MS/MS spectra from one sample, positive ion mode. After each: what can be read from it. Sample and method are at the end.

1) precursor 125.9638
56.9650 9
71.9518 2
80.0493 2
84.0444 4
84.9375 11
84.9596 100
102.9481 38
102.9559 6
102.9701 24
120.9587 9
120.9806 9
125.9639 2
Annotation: Likely inorganic or metal-containing ion. (p = 0.80). RT 1095 s.

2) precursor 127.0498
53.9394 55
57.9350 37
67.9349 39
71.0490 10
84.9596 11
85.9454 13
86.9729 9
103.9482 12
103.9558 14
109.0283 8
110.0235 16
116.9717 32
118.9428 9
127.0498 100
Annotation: Mass differences fit NH3 to 110.0235. Fragments: 110.0235 C5H4NO2+, 71.0490 C4H7O+. Ion C5H7N2O2+, likely [M+H]+ of C5H6N2O2; structure open. RT 1095 s.

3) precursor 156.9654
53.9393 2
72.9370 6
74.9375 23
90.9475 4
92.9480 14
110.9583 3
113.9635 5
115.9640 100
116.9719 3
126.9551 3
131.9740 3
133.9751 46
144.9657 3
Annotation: Likely inorganic or metal-containing ion. (p = 0.80). RT 1095 s.

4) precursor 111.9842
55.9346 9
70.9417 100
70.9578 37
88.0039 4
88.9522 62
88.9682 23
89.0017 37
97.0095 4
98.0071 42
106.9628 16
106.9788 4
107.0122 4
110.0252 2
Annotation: Likely inorganic or metal-containing ion. (p = 0.80). RT 1096 s.

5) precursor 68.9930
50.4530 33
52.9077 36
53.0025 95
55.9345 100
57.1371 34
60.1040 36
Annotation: Likely inorganic or metal-containing ion. A better scan would help confirm this. (p = 0.78). RT 1097 s.

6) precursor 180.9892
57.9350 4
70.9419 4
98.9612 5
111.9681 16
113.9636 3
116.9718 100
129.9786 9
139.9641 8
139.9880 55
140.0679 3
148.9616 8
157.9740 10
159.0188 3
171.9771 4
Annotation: Likely inorganic or metal-containing ion. (p = 0.80). RT 1098 s.

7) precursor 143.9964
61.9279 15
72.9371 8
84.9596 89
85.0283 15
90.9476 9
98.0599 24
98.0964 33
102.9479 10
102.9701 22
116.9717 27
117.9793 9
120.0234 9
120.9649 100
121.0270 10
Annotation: Likely inorganic or metal-containing ion. (p = 0.80). RT 1098 s.

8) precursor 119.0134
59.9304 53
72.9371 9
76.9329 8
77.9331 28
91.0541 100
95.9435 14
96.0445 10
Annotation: Likely inorganic or metal-containing ion. (p = 0.80). RT 1099 s.

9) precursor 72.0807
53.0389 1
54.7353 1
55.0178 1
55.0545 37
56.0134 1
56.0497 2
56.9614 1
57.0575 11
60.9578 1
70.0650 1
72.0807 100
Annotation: Mass differences fit NH3 to 55.0545. Peaks explained: 56.0497 C3H6N+, 55.0545 C4H7+. Ion C4H10N+, likely [M+H]+ of C4H9N; structure open. (p = 0.96). RT 1099 s.
Candidates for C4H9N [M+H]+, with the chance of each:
- Pyrrolidine, C1CCNC1 12%
- 2,3-dimethylaziridine, CC1NC1C 4%
- 2,2-dimethylaziridine, CC1(C)CN1 4%
- butan-2-imine, CCC(C)=N 3%
- not listed 77%

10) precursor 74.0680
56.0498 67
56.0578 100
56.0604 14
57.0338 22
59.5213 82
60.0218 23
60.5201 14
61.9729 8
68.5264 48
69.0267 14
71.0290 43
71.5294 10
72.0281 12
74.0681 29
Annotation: Mass differences fit H2O to 56.0578. Composition C4H9O+; not identified further. What was isolated is the M+1 isotope of that ion. RT 1100 s.

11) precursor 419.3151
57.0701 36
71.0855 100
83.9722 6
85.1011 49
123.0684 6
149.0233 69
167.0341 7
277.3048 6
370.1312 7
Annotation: Assigned ions: 167.0341 C8H7O4+, 149.0233 C8H5O3+, 85.1011 C6H13+, 71.0855 C5H11+, 57.0701 C4H9+. Ion C26H43O4+, likely [M+H]+ of C26H42O4; structure open. Class: Benzene and substituted derivatives. (p = 0.97). RT 1101 s.
Candidates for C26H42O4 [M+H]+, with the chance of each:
- Diisononyl phthalate, CC(C)CCCCCCOC(=O)c1ccccc1C(=O)OCCCCCCC(C)C 30%
- Bis(3,5,5-trimethylhexyl) phthalate, CC(CCOC(=O)c1ccccc1C(=O)OCCC(C)CC(C)(C)C)CC(C)(C)C 5%
- bis(2,4-dimethylheptyl) benzene-1,2-dicarboxylate, CCCC(C)CC(C)COC(=O)c1ccccc1C(=O)OCC(C)CC(C)CCC 3%
- not listed 62%

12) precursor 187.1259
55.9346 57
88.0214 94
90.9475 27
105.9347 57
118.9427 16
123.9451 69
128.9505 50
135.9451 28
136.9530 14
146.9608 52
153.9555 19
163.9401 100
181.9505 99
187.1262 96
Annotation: Composition C9H19N2S+; not identified further. A better scan would help confirm this. Much of the strong signal is not assigned to this ion. RT 1102 s.

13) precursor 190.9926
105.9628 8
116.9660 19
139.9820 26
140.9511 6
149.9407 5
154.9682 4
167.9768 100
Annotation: Likely inorganic or metal-containing ion. (p = 0.80). RT 1103 s.

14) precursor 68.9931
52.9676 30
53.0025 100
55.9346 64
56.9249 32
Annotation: Likely inorganic or metal-containing ion. A better scan would help confirm this. (p = 0.78). RT 1103 s.

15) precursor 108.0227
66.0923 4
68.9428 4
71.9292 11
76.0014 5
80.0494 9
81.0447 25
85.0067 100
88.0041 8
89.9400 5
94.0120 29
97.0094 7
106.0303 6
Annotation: No confident formula. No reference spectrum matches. RT 1103 s.

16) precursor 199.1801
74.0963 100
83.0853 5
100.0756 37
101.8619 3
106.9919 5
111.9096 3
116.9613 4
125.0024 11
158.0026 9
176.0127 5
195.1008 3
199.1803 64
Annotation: Tentatively 3-cyclohexyl-1,1-diethylurea, CCN(CC)C(=O)NC1CCCCC1 (C11H22N2O, [M+H]+). Class: Organic carbonic acids and derivatives. (p = 0.51). RT 1104 s.
Candidates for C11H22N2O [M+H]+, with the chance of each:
- 3-cyclohexyl-1,1-diethylurea, CCN(CC)C(=O)NC1CCCCC1 51%
- not listed 49%

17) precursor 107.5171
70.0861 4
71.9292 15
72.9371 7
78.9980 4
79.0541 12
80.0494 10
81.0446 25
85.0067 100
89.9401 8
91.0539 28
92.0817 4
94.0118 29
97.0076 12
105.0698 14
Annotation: No confident formula. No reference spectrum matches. RT 1104 s.

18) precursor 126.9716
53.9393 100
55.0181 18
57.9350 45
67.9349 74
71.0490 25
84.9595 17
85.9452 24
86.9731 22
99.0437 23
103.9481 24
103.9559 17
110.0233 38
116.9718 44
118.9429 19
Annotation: Likely inorganic or metal-containing ion. (p = 0.80). RT 1105 s.

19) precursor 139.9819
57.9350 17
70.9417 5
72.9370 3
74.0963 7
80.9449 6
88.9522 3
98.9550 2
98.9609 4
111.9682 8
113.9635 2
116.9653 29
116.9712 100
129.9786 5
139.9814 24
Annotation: Likely inorganic or metal-containing ion. (p = 0.80). RT 1105 s.

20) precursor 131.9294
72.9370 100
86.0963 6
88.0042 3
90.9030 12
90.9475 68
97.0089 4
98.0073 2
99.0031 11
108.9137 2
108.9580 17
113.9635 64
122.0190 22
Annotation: Likely inorganic or metal-containing ion. (p = 0.80). RT 1105 s.

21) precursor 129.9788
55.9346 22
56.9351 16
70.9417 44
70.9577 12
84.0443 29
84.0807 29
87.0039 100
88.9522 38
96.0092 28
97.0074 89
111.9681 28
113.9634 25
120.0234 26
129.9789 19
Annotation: Mass differences fit H2O to 111.9681. No confident formula. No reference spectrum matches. RT 1106 s.

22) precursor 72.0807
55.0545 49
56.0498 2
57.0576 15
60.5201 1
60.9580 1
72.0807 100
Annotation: Mass differences fit NH3 to 55.0545. Composition C4H10N+; not identified further. (p = 1.00). RT 1106 s.

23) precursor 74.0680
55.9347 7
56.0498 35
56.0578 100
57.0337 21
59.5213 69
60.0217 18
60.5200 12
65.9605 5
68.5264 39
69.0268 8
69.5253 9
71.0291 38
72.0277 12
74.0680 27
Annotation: Mass differences fit H2O to 56.0578. Composition C4H9O+; not identified further. What was isolated is the M+1 isotope of that ion. RT 1107 s.

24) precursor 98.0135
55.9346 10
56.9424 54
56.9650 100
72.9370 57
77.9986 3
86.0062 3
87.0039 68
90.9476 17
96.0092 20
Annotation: Likely inorganic or metal-containing ion. (p = 0.80). RT 1109 s.

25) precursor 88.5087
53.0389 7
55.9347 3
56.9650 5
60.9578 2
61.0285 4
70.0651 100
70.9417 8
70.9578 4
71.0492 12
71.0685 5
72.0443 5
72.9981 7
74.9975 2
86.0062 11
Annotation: No confident formula. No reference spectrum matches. RT 1112 s.

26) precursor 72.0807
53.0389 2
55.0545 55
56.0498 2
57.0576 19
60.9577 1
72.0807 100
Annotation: Mass differences fit NH3 to 55.0545. Ion C4H10N+, likely [M+H]+ of C4H9N; structure open. (p = 0.92). RT 1113 s.
Candidates, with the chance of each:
- Pyrrolidine, C1CCNC1 as [M+H]+ 25%
- 1-amino-2-methylpropan-2-ol, CC(C)(O)CN as [M+H-H2O]+ 5%
- not listed 70%

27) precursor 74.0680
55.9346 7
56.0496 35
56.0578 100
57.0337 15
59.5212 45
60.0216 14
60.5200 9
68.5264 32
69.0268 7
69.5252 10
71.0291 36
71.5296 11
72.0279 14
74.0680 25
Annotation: Mass differences fit H2O to 56.0578. Composition C4H9O+; not identified further. What was isolated is the M+1 isotope of that ion. RT 1114 s.

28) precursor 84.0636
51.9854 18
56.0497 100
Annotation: Ion C4H7N2+, likely [M+H]+ of C4H6N2; structure open. What was isolated is the M+1 isotope of that ion. (p = 0.75). RT 1114 s.

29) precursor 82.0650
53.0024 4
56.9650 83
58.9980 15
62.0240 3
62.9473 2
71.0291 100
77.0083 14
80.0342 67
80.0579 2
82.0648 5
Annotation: Composition C5H8N+; not identified further. This ion alone may not settle the call. Much of the strong signal is not assigned to this ion. RT 1115 s.

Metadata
Species: Homo sapiens
Preparation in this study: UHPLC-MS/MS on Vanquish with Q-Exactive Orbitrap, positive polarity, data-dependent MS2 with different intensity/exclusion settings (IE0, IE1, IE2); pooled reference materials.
Extract: wet
Treatment: vegan diet
Material: stool
Method: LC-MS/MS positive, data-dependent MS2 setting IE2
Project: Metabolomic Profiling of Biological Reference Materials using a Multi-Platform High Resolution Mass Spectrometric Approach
Tags: Metabolomics, Biofluid
